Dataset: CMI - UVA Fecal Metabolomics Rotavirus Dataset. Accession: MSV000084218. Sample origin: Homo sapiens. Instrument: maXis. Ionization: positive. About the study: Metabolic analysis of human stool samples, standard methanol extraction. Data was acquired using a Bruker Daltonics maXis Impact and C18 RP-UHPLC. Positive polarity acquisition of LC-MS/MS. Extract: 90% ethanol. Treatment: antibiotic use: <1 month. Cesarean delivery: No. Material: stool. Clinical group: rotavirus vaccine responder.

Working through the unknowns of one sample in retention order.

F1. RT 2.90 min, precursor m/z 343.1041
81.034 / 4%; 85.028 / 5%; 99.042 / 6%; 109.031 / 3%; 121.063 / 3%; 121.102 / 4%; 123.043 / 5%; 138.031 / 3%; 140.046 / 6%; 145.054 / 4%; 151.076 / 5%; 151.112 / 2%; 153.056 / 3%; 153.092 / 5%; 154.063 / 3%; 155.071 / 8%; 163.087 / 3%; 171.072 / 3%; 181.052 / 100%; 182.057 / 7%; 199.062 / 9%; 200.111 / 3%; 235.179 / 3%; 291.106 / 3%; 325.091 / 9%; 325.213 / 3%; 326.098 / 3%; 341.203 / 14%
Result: Composition C15H19O9+; not identified further. This scan alone may not settle the call. Some main peaks are unassigned, so the spectrum may be mixed.

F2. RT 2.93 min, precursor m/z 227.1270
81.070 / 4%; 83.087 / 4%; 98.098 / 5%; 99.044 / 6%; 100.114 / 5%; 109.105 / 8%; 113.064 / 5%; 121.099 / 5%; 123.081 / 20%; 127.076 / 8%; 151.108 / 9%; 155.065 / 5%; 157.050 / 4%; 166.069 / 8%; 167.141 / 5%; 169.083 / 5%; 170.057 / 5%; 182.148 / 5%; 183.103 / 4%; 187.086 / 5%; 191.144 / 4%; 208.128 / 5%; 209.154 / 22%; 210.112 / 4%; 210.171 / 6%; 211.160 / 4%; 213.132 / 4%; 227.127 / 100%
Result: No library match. No formula scored well. Losses from the precursor: C6H10O4 to 81.070. Small ions: 170.057 C6H8N3O3+, 98.098 C6H12N+, 83.087 C6H11+, 81.070 C6H9+.

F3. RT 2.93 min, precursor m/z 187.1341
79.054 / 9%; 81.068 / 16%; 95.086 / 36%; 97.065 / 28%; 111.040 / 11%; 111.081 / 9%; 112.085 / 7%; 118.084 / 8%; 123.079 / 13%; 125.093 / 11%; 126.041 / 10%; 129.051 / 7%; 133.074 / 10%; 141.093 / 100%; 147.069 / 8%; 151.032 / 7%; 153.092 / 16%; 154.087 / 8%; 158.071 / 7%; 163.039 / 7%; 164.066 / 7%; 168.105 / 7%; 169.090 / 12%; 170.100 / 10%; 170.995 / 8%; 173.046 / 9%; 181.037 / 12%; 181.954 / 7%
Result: Ion formula probably C10H19O3+. Some main peaks are unassigned, so the spectrum may be mixed.

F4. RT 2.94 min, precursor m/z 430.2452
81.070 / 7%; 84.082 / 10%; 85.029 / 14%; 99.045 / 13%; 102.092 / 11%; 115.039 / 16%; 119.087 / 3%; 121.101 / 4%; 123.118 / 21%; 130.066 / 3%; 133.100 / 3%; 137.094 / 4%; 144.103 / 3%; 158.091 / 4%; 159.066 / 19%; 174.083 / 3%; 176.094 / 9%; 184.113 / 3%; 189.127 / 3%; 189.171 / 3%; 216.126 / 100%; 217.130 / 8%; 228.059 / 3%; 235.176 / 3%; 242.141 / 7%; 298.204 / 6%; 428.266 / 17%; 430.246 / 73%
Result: Composition C21H36NO8+; not identified further.

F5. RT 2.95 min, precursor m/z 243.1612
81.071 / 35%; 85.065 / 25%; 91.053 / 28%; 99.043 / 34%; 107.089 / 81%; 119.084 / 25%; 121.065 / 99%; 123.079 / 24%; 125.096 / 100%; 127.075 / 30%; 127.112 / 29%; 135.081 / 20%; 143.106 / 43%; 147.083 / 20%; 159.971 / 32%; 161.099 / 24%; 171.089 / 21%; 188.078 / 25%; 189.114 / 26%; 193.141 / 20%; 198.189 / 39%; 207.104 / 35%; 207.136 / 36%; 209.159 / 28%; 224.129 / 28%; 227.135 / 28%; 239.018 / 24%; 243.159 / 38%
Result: Composition C13H23O4+; not identified further. This scan alone may not settle the call. Some main peaks are unassigned, so the spectrum may be mixed.

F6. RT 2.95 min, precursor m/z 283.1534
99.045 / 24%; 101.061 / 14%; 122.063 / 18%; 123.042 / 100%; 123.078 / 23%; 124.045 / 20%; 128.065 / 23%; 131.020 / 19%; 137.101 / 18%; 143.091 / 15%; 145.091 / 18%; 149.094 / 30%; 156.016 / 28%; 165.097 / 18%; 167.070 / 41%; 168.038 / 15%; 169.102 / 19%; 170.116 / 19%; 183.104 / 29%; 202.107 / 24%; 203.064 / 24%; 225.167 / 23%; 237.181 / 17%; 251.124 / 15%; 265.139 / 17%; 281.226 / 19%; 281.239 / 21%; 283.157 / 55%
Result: Ion formula probably C15H23O5+. This scan alone may not settle the call. Some main peaks are unassigned, so the spectrum may be mixed.

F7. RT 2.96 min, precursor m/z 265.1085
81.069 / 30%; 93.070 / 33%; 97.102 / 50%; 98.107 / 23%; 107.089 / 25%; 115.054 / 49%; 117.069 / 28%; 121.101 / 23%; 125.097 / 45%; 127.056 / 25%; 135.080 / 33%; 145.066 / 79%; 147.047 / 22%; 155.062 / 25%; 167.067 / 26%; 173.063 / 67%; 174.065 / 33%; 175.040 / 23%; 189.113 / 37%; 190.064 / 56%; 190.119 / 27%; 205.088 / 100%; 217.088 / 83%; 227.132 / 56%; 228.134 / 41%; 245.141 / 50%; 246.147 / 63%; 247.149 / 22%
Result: Ion formula probably C14H17O5+.

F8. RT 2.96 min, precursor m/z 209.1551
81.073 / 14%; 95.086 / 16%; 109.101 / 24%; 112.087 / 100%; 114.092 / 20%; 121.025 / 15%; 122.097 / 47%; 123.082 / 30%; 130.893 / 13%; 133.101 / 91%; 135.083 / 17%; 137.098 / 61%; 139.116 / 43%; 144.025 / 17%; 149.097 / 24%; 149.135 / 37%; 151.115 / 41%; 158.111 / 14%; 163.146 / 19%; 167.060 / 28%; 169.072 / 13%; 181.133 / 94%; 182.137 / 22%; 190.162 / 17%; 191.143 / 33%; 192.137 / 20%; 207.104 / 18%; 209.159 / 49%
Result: Ion formula probably C13H21O2+. Some main peaks are unassigned, so the spectrum may be mixed.

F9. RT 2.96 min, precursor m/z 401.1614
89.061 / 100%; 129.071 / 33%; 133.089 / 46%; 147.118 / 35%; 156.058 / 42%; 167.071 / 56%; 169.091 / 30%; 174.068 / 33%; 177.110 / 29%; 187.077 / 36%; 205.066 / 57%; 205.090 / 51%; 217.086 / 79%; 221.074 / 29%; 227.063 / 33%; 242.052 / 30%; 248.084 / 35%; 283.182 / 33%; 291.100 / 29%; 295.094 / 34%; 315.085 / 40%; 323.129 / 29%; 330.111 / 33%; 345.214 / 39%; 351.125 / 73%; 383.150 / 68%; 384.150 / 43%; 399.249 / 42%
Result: Composition C22H25O7+; not identified further.

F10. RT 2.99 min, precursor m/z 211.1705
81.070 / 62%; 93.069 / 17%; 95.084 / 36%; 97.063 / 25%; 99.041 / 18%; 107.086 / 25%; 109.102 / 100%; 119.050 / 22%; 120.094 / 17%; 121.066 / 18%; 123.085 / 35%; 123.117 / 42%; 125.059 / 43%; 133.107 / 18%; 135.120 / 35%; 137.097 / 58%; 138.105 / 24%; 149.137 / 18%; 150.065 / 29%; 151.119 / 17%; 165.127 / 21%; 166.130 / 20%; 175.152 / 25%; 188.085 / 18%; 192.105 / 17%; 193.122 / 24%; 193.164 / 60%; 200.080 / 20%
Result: Composition C13H23O2+; not identified further.

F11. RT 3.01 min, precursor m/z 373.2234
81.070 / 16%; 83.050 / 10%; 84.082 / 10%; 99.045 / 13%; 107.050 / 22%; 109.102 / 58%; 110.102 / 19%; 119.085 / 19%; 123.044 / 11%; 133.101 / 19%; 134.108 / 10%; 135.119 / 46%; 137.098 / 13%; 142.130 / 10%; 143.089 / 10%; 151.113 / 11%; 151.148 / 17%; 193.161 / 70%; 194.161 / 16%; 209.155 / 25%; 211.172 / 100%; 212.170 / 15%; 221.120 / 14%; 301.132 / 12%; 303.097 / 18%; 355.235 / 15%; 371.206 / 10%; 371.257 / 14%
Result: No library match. No formula scored well. Losses from the precursor: C6H10O5 to 211.172, C6H12O6 to 193.161. Small ions: 151.148 C11H19+, 137.098 C9H13O+, 133.101 C10H13+, 109.102 C8H13+, 107.050 C7H7O+, 99.045 C5H7O2+, 84.082 C5H10N+, 81.070 C6H9+.

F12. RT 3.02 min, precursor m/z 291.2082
81.069 / 2%; 96.044 / 2%; 96.084 / 2%; 97.025 / 2%; 107.085 / 3%; 117.058 / 7%; 118.065 / 2%; 122.100 / 2%; 124.112 / 4%; 126.130 / 1%; 132.081 / 18% = C9H10N+; 133.086 / 4%; 134.096 / 6% = C9H12N+; 135.090 / 2%; 136.076 / 3%; 137.046 / 2%; 140.073 / 1%; 152.109 / 8% = C9H14NO+; 158.096 / 3%; 160.077 / 12% = C10H10NO+; 170.119 / 100% = C9H16NO2+; 171.122 / 9%; 178.088 / 52% = C10H12NO2+; 179.090 / 6%; 210.149 / 9% = C12H20NO2+ loss of C5H7N; 274.146 / 1%; 274.177 / 2%; 291.209 / 4% = C17H27N2O2+ precursor
Result: Ion formula probably C17H27N2O2+.

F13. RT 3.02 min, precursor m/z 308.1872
91.056 / 14%; 93.072 / 10%; 99.084 / 5%; 107.050 / 6% = C7H7O+; 118.066 / 8% = C8H8N+; 121.066 / 100% = C8H9O+; 122.066 / 9%; 132.924 / 5%; 137.047 / 60%; 148.076 / 15% = C9H10NO+; 153.043 / 6%; 161.113 / 6%; 165.073 / 5%; 166.096 / 5%; 187.113 / 5% = C13H15O+; 194.081 / 55% = C10H12NO3+; 195.091 / 7%; 207.058 / 7%; 227.144 / 6% = C16H19O+ loss of CH7NO3; 263.084 / 13%; 266.193 / 5%; 289.129 / 5%; 290.215 / 18%; 291.198 / 6%; 291.220 / 6%; 297.719 / 5%; 306.250 / 6%; 308.189 / 21% = C17H26NO4+ precursor
Result: C17H26NO4+; most likely C17H25NO4 as [M+H]+. No structure assigned. This scan alone may not settle the call.

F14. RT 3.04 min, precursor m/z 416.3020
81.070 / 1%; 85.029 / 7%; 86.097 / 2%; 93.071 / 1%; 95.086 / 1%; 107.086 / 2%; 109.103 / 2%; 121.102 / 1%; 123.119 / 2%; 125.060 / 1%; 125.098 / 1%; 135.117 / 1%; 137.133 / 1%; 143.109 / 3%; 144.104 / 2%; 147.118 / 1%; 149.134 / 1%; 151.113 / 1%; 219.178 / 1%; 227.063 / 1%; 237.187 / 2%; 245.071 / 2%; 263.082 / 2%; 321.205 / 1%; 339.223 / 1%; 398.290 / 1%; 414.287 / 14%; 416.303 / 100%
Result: Ion formula probably C22H42NO6+.

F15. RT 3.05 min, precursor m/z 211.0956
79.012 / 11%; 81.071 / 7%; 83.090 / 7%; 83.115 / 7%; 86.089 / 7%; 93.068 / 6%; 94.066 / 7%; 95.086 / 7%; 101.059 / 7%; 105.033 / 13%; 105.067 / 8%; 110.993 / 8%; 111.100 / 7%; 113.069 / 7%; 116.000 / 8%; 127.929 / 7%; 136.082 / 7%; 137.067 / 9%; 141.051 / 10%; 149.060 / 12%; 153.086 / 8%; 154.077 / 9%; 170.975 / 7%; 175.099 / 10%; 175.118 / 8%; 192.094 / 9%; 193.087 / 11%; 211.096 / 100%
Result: Ion formula probably C9H16NaO4+. This scan alone may not settle the call.

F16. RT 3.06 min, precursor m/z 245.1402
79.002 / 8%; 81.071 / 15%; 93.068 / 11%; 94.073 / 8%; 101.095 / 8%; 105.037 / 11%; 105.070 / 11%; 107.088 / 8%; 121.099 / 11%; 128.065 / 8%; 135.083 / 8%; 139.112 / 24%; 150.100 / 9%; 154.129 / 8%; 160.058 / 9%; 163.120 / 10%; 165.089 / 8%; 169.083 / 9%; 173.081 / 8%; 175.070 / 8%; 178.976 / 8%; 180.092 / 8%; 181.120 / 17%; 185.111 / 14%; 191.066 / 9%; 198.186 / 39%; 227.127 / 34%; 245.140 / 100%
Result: Ion formula probably C12H21O5+. This scan alone may not settle the call.

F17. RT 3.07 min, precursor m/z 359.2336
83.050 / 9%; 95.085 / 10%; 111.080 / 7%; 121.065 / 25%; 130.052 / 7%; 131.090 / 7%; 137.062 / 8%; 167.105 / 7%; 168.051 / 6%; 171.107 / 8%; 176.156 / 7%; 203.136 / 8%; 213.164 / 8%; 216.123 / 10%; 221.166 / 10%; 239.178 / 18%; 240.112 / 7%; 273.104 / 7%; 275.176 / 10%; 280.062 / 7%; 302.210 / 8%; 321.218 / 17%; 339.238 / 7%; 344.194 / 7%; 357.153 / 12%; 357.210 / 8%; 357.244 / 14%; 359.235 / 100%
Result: Ion formula probably C21H31N2O3+. This scan alone may not settle the call.

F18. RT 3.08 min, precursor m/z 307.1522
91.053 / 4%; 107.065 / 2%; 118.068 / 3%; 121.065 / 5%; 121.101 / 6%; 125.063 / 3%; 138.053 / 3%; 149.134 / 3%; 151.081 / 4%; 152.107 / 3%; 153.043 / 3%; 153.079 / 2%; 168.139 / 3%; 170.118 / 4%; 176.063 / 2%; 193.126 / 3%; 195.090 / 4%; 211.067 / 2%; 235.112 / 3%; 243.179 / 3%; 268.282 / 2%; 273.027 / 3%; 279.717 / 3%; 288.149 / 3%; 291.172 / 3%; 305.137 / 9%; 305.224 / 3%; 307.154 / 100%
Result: Ion formula probably C15H24NaO5+.

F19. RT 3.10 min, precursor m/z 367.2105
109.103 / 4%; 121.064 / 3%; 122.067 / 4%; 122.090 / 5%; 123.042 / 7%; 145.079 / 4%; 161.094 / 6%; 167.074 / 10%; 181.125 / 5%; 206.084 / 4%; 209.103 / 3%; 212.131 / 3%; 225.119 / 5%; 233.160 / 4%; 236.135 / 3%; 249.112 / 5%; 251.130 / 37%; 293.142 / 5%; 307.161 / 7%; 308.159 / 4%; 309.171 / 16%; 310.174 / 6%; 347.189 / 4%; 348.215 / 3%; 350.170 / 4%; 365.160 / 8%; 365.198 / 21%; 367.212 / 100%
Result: Ion formula probably C18H32NaO6+. This scan alone may not settle the call.
